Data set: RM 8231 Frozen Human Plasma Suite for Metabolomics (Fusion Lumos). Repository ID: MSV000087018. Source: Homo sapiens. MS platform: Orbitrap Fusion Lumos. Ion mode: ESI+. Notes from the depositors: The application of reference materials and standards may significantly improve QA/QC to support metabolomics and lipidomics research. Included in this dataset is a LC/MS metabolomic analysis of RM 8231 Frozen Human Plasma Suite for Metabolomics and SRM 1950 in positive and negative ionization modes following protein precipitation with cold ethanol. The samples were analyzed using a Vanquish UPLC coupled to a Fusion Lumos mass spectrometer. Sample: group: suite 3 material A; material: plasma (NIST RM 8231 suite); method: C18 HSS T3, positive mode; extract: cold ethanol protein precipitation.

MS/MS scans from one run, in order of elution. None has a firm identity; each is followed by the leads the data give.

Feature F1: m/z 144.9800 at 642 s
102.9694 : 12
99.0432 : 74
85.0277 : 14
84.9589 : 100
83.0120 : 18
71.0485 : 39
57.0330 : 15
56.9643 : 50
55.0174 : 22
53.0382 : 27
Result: Losses from the precursor: C2H2O to 102.9694, C2H4O2 to 84.9589. No formula scored well. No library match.

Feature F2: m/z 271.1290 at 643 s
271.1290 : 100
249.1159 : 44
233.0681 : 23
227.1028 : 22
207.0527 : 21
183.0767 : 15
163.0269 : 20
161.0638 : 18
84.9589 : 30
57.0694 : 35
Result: Fragments with one fitting formula: 57.0694 C4H9+. No formula scored well. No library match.

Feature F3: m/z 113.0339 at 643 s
113.0337 : 85 "precursor"
96.0072 : 58 "C4H2NO2+ (loss of NH3)"
95.0232 : 7 "C4H3N2O+ (loss of H2O)"
71.0485 : 5
70.0281 : 100 "C3H4NO+ (loss of HNCO)"
69.0442 : 5 "C3H5N2+ (loss of CO2)"
68.0125 : 6 "C3H2NO+ (loss of CH3NO)"
67.0536 : 11
62.9285 : 6
56.9643 : 8
Result: [M+H]+ of C4H4N2O2; best candidate, uncertain: Uracil, O=c1cc[nH]c(=O)[nH]1. Likely class: Diazines.
Chance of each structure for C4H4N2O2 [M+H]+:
- Uracil, O=c1cc[nH]c(=O)[nH]1, p=0.61
- something else, p=0.39

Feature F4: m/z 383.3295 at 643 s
383.3290 : 100 "precursor"
327.0766 : 9
247.2405 : 6 "C18H31+"
161.0952 : 6 "C11H13O+"
109.1003 : 8 "C8H13+"
107.0844 : 6 "C8H11+"
95.0846 : 14 "C7H11+"
81.0690 : 31 "C6H9+"
71.0849 : 6 "C5H11+"
57.0693 : 12 "C4H9+"
Result: [M+H]+ of C27H42O; a weak lead is 3,5-cholestadien-7-one, CC(C)CCCC(C)C1CCC2C3C(=O)C=C4C=CCCC4(C)C3CCC12C or something close to it.
Chance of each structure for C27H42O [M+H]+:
- 3,5-cholestadien-7-one, CC(C)CCCC(C)C1CCC2C3C(=O)C=C4C=CCCC4(C)C3CCC12C, p=0.41
- CC(C)CCCC(C)C1CCC2C3=CC=C4CC(=O)CCC4(C)C3CCC21C, p=0.20
- CC(C)CCCC(C)C1CCC2C3=CC(=O)C4CC=CCC4(C)C3CCC21C, p=0.06
- something else, p=0.33

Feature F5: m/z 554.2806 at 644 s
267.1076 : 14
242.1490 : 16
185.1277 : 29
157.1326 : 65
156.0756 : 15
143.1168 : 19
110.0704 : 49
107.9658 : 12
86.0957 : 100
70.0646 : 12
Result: Fragments with one fitting formula: 157.1326 C8H17N2O+, 156.0756 C6H10N3O2+, 143.1168 C7H15N2O+, 110.0704 C5H8N3+, 86.0957 C5H12N+, 70.0646 C4H8N+. Possible markers: 110.0704 (histidine immonium), 86.0957 (leucine or isoleucine immonium). No formula scored well. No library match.

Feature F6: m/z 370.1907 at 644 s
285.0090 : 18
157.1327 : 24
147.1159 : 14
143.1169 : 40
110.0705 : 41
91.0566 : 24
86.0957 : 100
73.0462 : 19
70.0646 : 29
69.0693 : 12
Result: Fragments with one fitting formula: 157.1327 C8H17N2O+, 147.1159 C11H15+, 143.1169 C7H15N2O+, 110.0705 C5H8N3+, 86.0957 C5H12N+, 70.0646 C4H8N+, 69.0693 C5H9+. Possible markers: 110.0705 (histidine immonium), 86.0957 (leucine or isoleucine immonium), 70.0646 (proline immonium). No formula scored well. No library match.

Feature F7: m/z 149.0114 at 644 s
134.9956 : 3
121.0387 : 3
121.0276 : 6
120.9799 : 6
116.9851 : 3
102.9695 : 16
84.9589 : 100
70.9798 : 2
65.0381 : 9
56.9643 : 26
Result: Reads as calcium adduct ion (CaC3H9O4+). This scan alone may not settle the call.

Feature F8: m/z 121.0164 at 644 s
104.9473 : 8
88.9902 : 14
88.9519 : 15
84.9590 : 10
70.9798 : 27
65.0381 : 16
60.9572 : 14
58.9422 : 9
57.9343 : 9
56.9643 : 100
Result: Likely inorganic or metal-containing ion.

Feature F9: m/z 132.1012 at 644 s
130.0643 : 14
117.9449 : 7
117.0564 : 21
115.0535 : 7
91.0534 : 6
86.0957 : 100 "C5H12N+ (loss of CH2O2)"
86.0052 : 12
69.0693 : 14 "C5H9+ (loss of CH5NO2)"
55.9449 : 23
55.9339 : 16
Result: [M+H]+ of C6H13NO2; a weak lead is Isoleucine, CCC(C)C(N)C(=O)O or something close to it.
Chance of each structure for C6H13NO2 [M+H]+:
- Isoleucine, CCC(C)C(N)C(=O)O, p=0.53
- Leucine, CC(C)CC(N)C(=O)O, p=0.05
- something else, p=0.42

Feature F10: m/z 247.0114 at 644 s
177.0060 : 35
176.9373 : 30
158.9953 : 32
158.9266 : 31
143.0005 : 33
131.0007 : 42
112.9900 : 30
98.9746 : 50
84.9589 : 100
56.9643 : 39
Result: Reads as calcium adduct ion (CaC7H11O7+).

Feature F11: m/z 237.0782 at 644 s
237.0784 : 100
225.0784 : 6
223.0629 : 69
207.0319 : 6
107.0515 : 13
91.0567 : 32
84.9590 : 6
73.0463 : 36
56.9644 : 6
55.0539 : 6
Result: Likely siloxane background ion.

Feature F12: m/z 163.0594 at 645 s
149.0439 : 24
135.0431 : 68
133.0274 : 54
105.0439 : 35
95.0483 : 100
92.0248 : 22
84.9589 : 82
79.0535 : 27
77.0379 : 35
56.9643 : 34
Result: Tentative composition C6H11O5+.

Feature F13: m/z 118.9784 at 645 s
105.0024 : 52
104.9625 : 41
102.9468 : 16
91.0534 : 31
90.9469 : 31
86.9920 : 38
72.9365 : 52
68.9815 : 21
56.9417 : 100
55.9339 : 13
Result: Reads as iron adduct ion (FeC2H7O2+).

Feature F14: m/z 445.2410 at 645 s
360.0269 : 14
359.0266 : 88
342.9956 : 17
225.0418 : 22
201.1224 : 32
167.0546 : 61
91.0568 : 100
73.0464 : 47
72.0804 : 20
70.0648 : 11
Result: Likely siloxane background ion.

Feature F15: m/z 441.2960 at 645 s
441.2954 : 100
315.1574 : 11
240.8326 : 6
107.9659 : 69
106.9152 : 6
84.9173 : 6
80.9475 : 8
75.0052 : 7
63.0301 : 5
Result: Tentative composition C26H42NaO4+.

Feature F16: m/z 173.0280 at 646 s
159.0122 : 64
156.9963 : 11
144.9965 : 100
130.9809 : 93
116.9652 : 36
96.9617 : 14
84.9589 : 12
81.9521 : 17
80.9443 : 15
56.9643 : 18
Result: Likely inorganic or metal-containing ion. This scan alone may not settle the call.

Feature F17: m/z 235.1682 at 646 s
235.1681 : 90 "precursor"
179.1055 : 48 "C11H15O2+ (loss of C4H8)"
95.0847 : 10 "C7H11+"
91.0537 : 6 "C7H7+"
84.9590 : 26
81.0693 : 11 "C6H9+"
69.0694 : 7 "C5H9+"
67.0538 : 8 "C5H7+"
57.0694 : 100 "C4H9+"
56.9643 : 16
Result: [M+H]+ of C15H22O2; a weak lead is 3,5-Ditert-butyl-4-hydroxybenzaldehyde, CC(C)(C)c1cc(C=O)cc(C(C)(C)C)c1O or something close to it.
Chance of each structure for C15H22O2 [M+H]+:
- 3,5-Ditert-butyl-4-hydroxybenzaldehyde, CC(C)(C)c1cc(C=O)cc(C(C)(C)C)c1O, p=0.36
- 3,5-Di-tert-butylsalicylaldehyde, CC(C)(C)c1cc(C=O)c(O)c(C(C)(C)C)c1, p=0.12
- something else, p=0.52

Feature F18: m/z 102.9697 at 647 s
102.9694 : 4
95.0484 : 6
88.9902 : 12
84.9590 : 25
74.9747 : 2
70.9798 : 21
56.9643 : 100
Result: Reads as calcium adduct ion (CaCH3O3+).

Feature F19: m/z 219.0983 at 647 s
203.1419 : 100
121.1002 : 34 "C9H13+ (loss of C2H3NaO3)"
119.0846 : 21 "C9H11+"
107.0846 : 28 "C8H11+"
95.0484 : 22 "C6H7O+"
93.0689 : 22 "C7H9+"
84.9590 : 32
81.0691 : 25 "C6H9+"
79.0534 : 23 "C6H7+"
56.9642 : 26
Result: Tentative composition C11H16NaO3+.

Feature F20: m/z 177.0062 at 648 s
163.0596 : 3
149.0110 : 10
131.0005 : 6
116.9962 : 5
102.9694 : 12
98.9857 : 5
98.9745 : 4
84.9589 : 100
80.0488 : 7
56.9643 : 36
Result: Reads as calcium adduct ion (CaC4H9O5+).

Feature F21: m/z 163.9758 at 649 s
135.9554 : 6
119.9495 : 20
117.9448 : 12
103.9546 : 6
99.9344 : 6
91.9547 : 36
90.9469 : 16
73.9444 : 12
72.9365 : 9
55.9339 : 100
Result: Likely inorganic or metal-containing ion.

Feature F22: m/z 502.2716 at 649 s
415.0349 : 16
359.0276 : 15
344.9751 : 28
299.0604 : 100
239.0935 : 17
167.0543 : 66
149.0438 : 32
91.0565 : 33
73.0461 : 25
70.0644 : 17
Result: Likely siloxane background ion.

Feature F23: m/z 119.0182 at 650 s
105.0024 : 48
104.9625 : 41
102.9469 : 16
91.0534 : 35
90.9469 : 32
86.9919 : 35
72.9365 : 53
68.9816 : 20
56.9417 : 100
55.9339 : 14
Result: Likely inorganic or metal-containing ion.

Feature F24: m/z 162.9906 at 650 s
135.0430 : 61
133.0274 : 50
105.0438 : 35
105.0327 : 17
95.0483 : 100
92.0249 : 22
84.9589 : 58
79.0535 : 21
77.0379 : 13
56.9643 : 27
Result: Reads as calcium adduct ion (CaC3H7O5+).

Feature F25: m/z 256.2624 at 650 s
256.2622 : 100 "precursor"
228.9999 : 9
116.1058 : 5 "C6H14NO+"
102.0904 : 11 "C5H12NO+"
88.0748 : 24 "C4H10NO+"
84.9588 : 12
74.0592 : 6 "C3H8NO+"
71.0849 : 6 "C5H11+"
69.0691 : 5 "C5H9+"
57.0693 : 19 "C4H9+"
Result: [M+H]+ of C16H33NO; probably Palmitamide, CCCCCCCCCCCCCCCC(N)=O or a near isomer.
Chance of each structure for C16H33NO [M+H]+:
- Palmitamide, CCCCCCCCCCCCCCCC(N)=O, p=0.43
- something else, p=0.57

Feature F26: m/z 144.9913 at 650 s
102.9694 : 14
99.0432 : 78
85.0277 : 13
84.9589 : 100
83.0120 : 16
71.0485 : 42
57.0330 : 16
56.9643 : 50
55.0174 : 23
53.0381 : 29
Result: Fragments with one fitting formula: 83.0120 C4H3O2+. No formula scored well. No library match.

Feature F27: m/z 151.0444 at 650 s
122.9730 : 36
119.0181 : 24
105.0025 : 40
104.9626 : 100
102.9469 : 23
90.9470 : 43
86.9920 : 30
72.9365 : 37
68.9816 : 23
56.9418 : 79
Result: Losses from the precursor: CH4O to 119.0181, C2H6O to 105.0025. No formula scored well. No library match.

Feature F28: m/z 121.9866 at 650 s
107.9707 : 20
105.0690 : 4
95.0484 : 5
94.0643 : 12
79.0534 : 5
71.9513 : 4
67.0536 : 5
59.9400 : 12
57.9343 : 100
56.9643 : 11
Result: No formula scored well. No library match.

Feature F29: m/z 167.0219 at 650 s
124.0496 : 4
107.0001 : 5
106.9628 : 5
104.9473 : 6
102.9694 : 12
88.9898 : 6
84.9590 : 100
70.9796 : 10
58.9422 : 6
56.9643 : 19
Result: Likely inorganic or metal-containing ion.

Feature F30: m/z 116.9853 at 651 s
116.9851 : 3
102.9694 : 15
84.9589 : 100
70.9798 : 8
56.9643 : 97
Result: Likely inorganic or metal-containing ion.
